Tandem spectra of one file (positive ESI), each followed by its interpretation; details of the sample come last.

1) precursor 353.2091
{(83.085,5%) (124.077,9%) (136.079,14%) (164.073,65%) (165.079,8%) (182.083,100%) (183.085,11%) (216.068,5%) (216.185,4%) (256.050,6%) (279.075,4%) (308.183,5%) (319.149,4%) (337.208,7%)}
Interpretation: Low-mass fragments fit 124.077 C7H10NO+, 83.085 C6H11+. RT = 3.8 min

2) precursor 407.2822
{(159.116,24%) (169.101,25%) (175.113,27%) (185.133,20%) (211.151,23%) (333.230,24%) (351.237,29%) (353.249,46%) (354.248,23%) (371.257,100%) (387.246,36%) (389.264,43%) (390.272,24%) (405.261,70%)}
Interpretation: Tentative composition C24H39O5+. Some main peaks are unassigned, so the spectrum may be mixed. RT = 4.4 min

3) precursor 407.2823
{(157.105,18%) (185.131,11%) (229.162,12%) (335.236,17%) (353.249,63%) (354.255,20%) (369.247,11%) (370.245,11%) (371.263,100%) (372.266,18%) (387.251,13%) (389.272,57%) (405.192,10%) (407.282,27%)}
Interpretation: Composition C24H39O5+; not identified further. This scan alone may not settle the call. RT = 4.3 min

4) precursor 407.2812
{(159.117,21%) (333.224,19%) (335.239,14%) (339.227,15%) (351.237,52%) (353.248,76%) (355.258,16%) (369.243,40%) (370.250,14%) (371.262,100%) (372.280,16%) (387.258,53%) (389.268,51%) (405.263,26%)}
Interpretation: Ion C24H39O5+, likely [M+H]+ of C24H38O5; structure open. RT = 4.4 min.
Fragment ions: m/z 389.268 C24H37O4+ (loss of H2O) | m/z 371.262 C24H35O3+ (loss of 2 H2O) | m/z 353.248 C24H33O2+ (loss of 3 H2O) | m/z 335.239 C24H31O+ (loss of H8O4) | m/z 159.117 C12H15+

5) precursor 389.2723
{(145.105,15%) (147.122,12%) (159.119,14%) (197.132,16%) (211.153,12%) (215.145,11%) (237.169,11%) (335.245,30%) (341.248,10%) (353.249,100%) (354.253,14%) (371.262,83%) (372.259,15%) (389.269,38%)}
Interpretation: Tentative composition C24H37O4+. RT = 4.2 min

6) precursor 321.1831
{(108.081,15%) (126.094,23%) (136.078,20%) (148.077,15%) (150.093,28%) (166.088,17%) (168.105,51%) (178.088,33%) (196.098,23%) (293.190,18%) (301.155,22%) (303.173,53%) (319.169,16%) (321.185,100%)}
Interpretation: Composition C17H25N2O4+; not identified further. This scan alone may not settle the call. RT = 3.8 min

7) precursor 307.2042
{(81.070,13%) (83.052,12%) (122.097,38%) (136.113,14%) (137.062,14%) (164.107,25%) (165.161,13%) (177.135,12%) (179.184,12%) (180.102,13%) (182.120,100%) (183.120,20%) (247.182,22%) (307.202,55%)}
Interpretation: Tentative composition C17H27N2O3+. This scan alone may not settle the call. Some main peaks are unassigned, so the spectrum may be mixed. RT = 4.4 min

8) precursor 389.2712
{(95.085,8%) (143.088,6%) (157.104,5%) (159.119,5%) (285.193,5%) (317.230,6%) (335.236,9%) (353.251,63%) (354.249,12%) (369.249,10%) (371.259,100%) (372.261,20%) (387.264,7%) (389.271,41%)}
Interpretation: Composition C24H37O4+; not identified further. This scan alone may not settle the call. RT = 4.3 min.
Structure candidates for C24H36O4 [M+H]+, most likely first: 3,12-Diketocholanic acid, CC(CCC(=O)O)C1CCC2C3CCC4CC(=O)CCC4(C)C3CC(=O)C12C, p=16% | 3beta-Hydroxy-11-oxo-5beta-chol-8-en-24-oic Acid, CC(CCC(=O)O)C1CCC2C3=C(C(=O)CC21C)C1(C)CCC(O)CC1CC3, p=7% | 3beta-Hydroxy-7-oxochol-5-en-24-oic Acid, CC(CCC(=O)O)C1CCC2C3C(=O)C=C4CC(O)CCC4(C)C3CCC12C, p=4% | 3,11-Dioxo-5beta-cholan-24-oic Acid, CC(CCC(=O)O)C1CCC2C3CCC4CC(=O)CCC4(C)C3C(=O)CC12C, p=3% | something else, p=70%
Fragment ions: m/z 389.271 precursor | m/z 371.259 C24H35O3+ (loss of H2O) | m/z 335.236 C24H31O+ (loss of 3 H2O) | m/z 95.085 C7H11+

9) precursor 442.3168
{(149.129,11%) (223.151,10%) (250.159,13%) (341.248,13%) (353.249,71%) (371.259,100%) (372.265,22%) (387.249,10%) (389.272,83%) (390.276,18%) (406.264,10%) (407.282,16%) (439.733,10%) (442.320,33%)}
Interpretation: Tentative composition C24H44NO6+. Class: Steroids and steroid derivatives. RT = 4.3 min.
Structure candidates for C24H40O6 [M+NH4]+, most likely first: CC(CCC(=O)O)C1CCC2C3C(O)CC4CCC(O)C(O)C4(C)C3CC(O)C12C, p=14% | CC(CCC(=O)O)C1CCC2C3C(O)C(O)C4CC(O)CCC4(C)C3CC(O)C12C, p=10% | CC(CCC(=O)O)C1CCC2C3C(O)CC4(O)CC(O)CCC4(C)C3CC(O)C12C, p=4% | something else, p=72%
Fragment ions: m/z 442.320 precursor | m/z 407.282 C24H39O5+ (loss of H2O + NH3) | m/z 389.272 C24H37O4+ (loss of 2 H2O + NH3) | m/z 371.259 C24H35O3+ (loss of H9NO3) | m/z 353.249 C24H33O2+ (loss of H11NO4) | m/z 341.248 C23H33O2+

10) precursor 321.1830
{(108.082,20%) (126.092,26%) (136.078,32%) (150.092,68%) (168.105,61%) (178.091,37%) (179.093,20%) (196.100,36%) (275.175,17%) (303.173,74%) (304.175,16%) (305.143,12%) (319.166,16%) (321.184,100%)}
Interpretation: Ion C17H25N2O4+, likely [M+H]+ of C17H24N2O4; structure open. RT = 3.9 min

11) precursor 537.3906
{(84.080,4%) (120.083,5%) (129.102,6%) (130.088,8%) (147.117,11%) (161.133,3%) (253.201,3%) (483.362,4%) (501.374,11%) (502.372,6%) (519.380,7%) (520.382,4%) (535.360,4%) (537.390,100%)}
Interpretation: Tentative composition C30H53N2O6+. RT = 3.8 min

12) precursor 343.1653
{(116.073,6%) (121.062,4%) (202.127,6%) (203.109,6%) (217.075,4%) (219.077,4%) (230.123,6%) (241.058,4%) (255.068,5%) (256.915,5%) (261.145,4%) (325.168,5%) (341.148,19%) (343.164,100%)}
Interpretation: Tentative composition C19H23N2O4+. This scan alone may not settle the call. RT = 3.8 min

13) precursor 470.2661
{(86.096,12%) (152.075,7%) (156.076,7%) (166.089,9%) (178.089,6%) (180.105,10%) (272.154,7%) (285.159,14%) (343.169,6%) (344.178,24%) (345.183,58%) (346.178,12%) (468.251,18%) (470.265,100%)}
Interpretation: Low-mass fragments fit 86.096 C5H12N+. Tentative formulas, best first: C24H41NO6P+ (score 0.30, explains 96%). RT = 3.8 min

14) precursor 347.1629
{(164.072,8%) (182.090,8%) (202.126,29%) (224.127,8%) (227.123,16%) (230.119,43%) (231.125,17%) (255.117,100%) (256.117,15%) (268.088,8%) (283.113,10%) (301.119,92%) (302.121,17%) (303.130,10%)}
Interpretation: Tentative composition C18H23N2O5+. The call may need more than this one scan. RT = 3.9 min

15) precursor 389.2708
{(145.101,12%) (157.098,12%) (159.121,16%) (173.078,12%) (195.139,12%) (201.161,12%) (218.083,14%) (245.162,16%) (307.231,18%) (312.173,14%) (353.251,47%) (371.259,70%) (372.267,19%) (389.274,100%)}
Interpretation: Mass differences fit H2O to 371.259, 2 H2O to 353.251. Low-mass fragments fit 145.101 C11H13+. RT = 3.8 min

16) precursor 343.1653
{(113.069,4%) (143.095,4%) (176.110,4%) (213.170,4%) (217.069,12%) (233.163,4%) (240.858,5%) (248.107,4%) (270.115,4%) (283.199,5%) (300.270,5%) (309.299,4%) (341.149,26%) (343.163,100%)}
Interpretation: Tentative composition C19H23N2O4+. This scan alone may not settle the call. RT = 3.8 min

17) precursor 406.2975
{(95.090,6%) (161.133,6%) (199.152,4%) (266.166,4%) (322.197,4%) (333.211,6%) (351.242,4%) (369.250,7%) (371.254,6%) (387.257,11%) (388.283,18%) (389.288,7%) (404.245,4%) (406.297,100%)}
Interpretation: Composition C24H40NO4+; not identified further. This scan alone may not settle the call. RT = 4.1 min

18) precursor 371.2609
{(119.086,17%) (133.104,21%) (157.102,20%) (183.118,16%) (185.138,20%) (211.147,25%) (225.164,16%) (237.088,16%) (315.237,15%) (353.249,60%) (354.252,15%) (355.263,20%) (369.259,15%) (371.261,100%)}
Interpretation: Composition C24H35O3+; not identified further. This scan alone may not settle the call. RT = 4.3 min

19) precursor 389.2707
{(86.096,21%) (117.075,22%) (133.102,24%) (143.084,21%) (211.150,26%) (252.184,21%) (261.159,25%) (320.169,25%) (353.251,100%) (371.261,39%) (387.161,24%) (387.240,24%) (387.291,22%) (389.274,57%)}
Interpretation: Mass differences fit H2O to 371.261, 2 H2O to 353.251. Low-mass fragments fit 86.096 C5H12N+. RT = 3.9 min

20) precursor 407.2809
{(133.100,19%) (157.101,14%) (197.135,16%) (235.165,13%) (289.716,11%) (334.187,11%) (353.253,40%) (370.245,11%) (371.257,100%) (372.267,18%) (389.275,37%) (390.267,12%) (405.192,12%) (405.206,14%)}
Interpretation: Tentative composition C24H39O5+. RT = 3.8 min

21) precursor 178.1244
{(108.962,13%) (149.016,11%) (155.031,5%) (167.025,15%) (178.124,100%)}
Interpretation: Composition C11H16NO+; not identified further. This scan alone may not settle the call. RT = 4.3 min

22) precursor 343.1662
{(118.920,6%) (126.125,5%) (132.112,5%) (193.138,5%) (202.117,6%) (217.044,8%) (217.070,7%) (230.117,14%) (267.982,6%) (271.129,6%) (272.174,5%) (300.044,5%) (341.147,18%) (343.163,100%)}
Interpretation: Tentative composition C19H23N2O4+. This scan alone may not settle the call. RT = 3.8 min

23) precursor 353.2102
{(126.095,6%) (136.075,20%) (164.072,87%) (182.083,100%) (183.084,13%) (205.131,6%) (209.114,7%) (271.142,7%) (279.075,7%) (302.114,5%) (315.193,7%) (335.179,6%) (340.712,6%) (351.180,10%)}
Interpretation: Tentative composition C18H29N2O5+. RT = 3.9 min.
Fragment ions: m/z 315.193 C15H27N2O5+ (loss of C3H2) | m/z 271.142 C16H19N2O2+ (loss of C2H10O3) | m/z 209.114 C7H17N2O5+ | m/z 164.072 C9H10NO2+ | m/z 136.075 C8H10NO+

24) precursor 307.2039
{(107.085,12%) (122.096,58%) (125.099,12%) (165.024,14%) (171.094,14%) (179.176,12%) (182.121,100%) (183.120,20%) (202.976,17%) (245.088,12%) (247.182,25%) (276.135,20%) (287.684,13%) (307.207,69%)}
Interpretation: Mass differences fit C2H4O2 to 247.182. RT = 4.4 min

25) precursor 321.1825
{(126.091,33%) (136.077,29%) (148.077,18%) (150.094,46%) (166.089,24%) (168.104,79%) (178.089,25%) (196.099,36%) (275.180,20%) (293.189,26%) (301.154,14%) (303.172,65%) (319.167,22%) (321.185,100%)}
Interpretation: Mass differences fit H2O to 303.172, CO to 293.189. RT = 3.8 min

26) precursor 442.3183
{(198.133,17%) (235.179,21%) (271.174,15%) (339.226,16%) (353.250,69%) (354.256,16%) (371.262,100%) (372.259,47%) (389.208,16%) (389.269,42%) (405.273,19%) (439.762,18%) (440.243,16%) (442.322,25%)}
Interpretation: Composition C24H44NO6+; not identified further. This scan alone may not settle the call. Some main peaks are unassigned, so the spectrum may be mixed. RT = 4.3 min

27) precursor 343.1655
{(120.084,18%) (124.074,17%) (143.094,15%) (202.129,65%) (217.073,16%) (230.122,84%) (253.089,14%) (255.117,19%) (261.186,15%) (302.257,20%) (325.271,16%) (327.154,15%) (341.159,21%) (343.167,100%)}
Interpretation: Tentative composition C19H23N2O4+. This scan alone may not settle the call. Some main peaks are unassigned, so the spectrum may be mixed. RT = 3.9 min

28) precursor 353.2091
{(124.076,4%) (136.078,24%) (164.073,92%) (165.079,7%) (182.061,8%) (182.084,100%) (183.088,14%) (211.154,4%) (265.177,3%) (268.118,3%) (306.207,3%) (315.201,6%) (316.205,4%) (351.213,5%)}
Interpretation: Tentative composition C18H29N2O5+. Some main peaks are unassigned, so the spectrum may be mixed. RT = 3.8 min

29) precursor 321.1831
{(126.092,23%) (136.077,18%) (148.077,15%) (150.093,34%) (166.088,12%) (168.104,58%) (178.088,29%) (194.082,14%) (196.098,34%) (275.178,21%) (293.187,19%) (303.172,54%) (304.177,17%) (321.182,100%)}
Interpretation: Ion C17H25N2O4+, likely [M+H]+ of C17H24N2O4; structure open. RT = 3.8 min.
Fragment ions: m/z 321.182 precursor | m/z 303.172 C17H23N2O3+ (loss of H2O) | m/z 293.187 C16H25N2O3+ (loss of CO) | m/z 275.178 C16H23N2O2+ (loss of CH2O2) | m/z 196.098 C10H14NO3+ | m/z 194.082 C10H12NO3+ | m/z 166.088 C9H12NO2+ | m/z 150.093 C9H12NO+ | m/z 148.077 C9H10NO+ | m/z 136.077 C8H10NO+ | m/z 126.092 C7H12NO+

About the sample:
Sample origin: Mus musculus
Mass spectrometer: maXis
Sample: material: feces; method: reverse phase C18, ESI positive, maXis Impact HD; strain: C57Bl/6; genotype: Cd8a knockout; treatment: high-fat diet; extract: ethanol-water (9:1); health: NASH, HCC, CD8KO; antibiotics: none; time: 11 months
Study: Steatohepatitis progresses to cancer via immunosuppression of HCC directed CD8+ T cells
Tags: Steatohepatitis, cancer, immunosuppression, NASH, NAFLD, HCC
